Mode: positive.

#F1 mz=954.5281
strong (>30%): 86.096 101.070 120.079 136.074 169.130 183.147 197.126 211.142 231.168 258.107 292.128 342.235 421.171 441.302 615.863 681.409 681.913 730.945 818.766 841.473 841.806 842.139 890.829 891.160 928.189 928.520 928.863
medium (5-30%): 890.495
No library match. No formula scored well. Low-mass fragments fit 101.070 C4H9N2O+, 86.096 C5H12N+. Eluted at 303 s.

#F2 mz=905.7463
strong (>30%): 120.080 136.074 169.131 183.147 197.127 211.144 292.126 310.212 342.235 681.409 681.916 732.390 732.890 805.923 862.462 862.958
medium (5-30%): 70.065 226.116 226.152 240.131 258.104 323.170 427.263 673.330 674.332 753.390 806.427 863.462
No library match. No formula scored well. Low-mass fragments fit 70.065 C4H8N+. Eluted at 303 s.

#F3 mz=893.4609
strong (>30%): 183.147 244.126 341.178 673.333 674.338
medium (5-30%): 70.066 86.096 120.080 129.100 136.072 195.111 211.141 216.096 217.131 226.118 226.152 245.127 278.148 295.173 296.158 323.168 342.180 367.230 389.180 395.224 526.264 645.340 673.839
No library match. No formula scored well. Low-mass fragments fit 86.096 C5H12N+, 70.066 C4H8N+. Eluted at 303 s.

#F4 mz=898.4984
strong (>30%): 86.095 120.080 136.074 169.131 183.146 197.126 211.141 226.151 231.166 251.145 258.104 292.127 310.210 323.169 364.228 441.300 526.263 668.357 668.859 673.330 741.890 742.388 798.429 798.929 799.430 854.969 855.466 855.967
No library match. No formula scored well. Low-mass fragments fit 86.095 C5H12N+. Eluted at 308 s.

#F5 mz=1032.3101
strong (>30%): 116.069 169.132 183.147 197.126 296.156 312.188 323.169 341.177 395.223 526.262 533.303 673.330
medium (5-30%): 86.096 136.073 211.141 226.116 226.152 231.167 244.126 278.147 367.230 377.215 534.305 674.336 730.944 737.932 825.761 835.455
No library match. No formula scored well. Low-mass fragments fit 116.069 C5H10NO2+, 86.096 C5H12N+. Eluted at 310 s.

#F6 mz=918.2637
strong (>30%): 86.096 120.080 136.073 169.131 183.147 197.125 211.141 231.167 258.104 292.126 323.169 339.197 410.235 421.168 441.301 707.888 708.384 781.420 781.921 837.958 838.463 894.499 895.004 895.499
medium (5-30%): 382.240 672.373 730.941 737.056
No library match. No formula scored well. Low-mass fragments fit 86.096 C5H12N+. Eluted at 313 s.

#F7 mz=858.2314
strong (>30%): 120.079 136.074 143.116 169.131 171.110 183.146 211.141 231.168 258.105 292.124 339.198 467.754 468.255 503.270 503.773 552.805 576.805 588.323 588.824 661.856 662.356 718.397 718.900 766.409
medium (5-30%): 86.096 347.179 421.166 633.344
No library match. No formula scored well. Low-mass fragments fit 86.096 C5H12N+. Eluted at 314 s.

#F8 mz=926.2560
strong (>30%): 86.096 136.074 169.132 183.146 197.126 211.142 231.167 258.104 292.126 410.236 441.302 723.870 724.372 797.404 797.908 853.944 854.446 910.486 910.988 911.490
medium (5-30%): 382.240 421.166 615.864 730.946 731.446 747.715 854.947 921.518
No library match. No formula scored well. Low-mass fragments fit 86.096 C5H12N+. Eluted at 314 s.

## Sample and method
Source given for the study: food metagenome
Mass spectrometer: maXis
Material: food
Extract: ethanol-water
Method: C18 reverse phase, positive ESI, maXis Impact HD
Dataset: GFOP - Food - Plate1-26;28
Accession: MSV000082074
